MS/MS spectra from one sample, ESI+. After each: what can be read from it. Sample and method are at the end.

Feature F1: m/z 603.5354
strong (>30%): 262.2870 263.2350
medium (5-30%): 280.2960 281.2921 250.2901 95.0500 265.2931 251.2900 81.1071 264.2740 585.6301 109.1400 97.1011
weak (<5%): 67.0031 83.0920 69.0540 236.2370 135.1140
Best ion formula, uncertain: C39H71O4+. Much of the strong signal is not assigned to this ion. Eluted at 31.1 min.

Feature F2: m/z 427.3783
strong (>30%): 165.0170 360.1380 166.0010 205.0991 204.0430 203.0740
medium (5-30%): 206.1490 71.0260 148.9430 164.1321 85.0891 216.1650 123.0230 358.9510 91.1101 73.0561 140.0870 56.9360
Ion formula C26H51O4+; adduct and structure open. A better scan would help confirm this. Much of the strong signal is not assigned to this ion. Eluted at 31.1 min.

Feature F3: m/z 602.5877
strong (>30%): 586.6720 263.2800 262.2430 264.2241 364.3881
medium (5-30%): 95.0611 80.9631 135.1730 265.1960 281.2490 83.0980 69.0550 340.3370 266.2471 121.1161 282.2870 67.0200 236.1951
Ion formula C40H76NO2+; adduct and structure open. A better scan would help confirm this. Much of the strong signal is not assigned to this ion. Eluted at 31.1 min.

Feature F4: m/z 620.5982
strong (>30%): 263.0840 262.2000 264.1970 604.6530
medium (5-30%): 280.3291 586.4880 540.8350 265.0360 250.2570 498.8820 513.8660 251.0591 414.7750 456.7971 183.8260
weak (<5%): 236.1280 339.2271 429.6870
Best ion formula, uncertain: C40H78NO3+. Eluted at 31.1 min.

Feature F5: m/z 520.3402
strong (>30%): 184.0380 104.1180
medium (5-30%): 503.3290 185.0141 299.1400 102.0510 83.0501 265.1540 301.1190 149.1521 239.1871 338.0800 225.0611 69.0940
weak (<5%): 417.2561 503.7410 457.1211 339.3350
Best ion formula, uncertain: C26H51NO7P+. A better scan would help confirm this. Eluted at 31.1 min.

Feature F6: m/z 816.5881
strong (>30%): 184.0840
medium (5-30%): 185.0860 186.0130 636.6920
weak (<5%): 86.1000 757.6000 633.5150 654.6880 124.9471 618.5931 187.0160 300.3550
Ion formula C46H84NNaO7P+; adduct and structure open. This ion alone may not settle the call. Eluted at 31.2 min.

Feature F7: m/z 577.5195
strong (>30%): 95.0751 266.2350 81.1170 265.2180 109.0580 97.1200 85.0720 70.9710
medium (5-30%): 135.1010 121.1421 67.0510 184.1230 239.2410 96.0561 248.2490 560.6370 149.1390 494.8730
Best ion formula, uncertain: C37H69O4+. A better scan would help confirm this. Much of the strong signal is not assigned to this ion. Eluted at 31.2 min.

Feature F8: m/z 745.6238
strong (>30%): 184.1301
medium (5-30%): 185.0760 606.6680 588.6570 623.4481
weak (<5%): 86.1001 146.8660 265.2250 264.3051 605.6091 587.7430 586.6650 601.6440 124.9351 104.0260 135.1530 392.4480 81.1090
Ion formula C42H86N2O6P+; adduct and structure open. A better scan would help confirm this. Much of the strong signal is not assigned to this ion. Eluted at 31.2 min.

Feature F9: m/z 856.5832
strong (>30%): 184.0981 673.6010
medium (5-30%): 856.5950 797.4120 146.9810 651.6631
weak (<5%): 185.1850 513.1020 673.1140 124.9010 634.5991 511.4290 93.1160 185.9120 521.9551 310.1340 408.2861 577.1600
A weak lead: PC 40:6, C48H84NO8P, [M+Na]+. (p = 0.57). Eluted at 31.2 min.
Assigned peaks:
146.9810 C2H5NaO4P+

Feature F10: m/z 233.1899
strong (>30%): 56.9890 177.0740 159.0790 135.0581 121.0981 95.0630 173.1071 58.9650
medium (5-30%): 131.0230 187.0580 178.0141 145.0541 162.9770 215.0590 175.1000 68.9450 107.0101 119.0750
Best ion formula, uncertain: C16H25O+. Much of the strong signal is not assigned to this ion. Eluted at 31.2 min.

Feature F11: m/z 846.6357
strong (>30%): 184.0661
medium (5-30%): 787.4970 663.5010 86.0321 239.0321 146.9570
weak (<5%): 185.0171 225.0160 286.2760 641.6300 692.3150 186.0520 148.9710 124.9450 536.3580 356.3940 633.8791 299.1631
Best ion formula, uncertain: C50H89NO7P+. A better scan would help confirm this. Eluted at 31.2 min.

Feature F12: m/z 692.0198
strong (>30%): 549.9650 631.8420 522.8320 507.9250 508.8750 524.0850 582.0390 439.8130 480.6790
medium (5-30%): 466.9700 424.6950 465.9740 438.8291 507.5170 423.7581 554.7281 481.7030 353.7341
Likely inorganic or metal-containing ion. (p = 0.65). Eluted at 31.2 min.

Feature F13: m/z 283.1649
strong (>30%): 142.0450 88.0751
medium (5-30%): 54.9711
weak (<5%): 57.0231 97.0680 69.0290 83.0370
Best ion formula, uncertain: C14H23N2O4+. A better scan would help confirm this. Much of the strong signal is not assigned to this ion. Eluted at 31.2 min.

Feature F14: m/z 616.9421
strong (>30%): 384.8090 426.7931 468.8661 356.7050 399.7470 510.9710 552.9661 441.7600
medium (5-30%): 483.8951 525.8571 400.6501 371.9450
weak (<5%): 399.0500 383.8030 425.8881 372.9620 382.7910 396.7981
Likely inorganic or metal-containing ion. (p = 0.65). Eluted at 31.2 min.

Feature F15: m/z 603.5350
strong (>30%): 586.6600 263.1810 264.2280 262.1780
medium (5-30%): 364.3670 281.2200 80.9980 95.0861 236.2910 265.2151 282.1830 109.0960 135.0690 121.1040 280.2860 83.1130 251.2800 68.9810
Best ion formula, uncertain: C39H71O4+. Much of the strong signal is not assigned to this ion. Eluted at 31.2 min.

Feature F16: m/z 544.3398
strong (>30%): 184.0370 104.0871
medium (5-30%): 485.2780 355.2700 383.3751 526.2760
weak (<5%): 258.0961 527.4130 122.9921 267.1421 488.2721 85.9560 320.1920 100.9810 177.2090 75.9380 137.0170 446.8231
Best ion formula, uncertain: C26H52NNaO7P+. This ion alone may not settle the call. (p = 0.59). Eluted at 31.2 min.

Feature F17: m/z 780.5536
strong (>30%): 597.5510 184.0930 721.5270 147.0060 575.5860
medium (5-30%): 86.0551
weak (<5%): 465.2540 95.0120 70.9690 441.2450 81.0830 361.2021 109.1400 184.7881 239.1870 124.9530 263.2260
Best ion formula, uncertain: C44H79NO8P+. A better scan would help confirm this. Eluted at 31.2 min.

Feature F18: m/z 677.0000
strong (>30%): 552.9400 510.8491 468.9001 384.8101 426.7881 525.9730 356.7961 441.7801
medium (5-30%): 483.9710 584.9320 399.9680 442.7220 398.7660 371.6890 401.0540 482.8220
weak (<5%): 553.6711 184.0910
Likely inorganic or metal-containing ion. (p = 0.65). Eluted at 31.2 min.

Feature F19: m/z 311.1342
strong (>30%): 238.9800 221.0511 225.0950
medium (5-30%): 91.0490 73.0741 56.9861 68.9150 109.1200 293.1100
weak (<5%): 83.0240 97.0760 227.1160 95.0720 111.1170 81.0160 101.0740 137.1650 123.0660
Likely siloxane background ion. A better scan would help confirm this. (p = 0.93). Eluted at 31.2 min.

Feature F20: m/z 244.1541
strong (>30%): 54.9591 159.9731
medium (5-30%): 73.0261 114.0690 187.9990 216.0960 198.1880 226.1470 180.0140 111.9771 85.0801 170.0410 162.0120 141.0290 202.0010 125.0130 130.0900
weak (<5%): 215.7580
Best ion formula, uncertain: C12H22NO4+. A better scan would help confirm this. Much of the strong signal is not assigned to this ion. Eluted at 31.2 min.

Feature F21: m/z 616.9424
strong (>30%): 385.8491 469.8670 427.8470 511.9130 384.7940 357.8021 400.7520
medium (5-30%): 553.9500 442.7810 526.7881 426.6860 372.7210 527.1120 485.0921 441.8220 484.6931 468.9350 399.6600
Likely inorganic or metal-containing ion. (p = 0.65). Eluted at 31.2 min.

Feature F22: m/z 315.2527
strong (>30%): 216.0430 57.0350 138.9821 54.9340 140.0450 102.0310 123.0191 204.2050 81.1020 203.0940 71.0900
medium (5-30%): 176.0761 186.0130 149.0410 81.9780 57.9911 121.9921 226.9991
Best ion formula, uncertain: C18H35O4+. A better scan would help confirm this. Much of the strong signal is not assigned to this ion. Eluted at 31.2 min.

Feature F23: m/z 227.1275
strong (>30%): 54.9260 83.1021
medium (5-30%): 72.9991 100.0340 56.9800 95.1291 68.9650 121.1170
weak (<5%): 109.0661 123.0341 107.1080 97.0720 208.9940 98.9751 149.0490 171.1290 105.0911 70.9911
Ion formula C12H19O4+; adduct and structure open. A better scan would help confirm this. Much of the strong signal is not assigned to this ion. Eluted at 31.2 min.

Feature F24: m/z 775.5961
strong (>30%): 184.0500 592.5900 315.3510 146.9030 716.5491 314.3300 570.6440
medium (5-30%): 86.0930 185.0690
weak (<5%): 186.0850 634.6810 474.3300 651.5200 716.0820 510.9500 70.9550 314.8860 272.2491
Best ion formula, uncertain: C42H84N2O8P+. Eluted at 31.2 min.

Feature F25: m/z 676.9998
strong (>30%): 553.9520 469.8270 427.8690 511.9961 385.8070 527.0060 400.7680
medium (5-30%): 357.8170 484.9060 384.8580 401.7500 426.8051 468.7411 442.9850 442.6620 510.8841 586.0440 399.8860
Likely inorganic or metal-containing ion. (p = 0.65). Eluted at 31.2 min.

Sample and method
Source: Homo sapiens
Mass spectrometer: Orbitrap Eclipse
Run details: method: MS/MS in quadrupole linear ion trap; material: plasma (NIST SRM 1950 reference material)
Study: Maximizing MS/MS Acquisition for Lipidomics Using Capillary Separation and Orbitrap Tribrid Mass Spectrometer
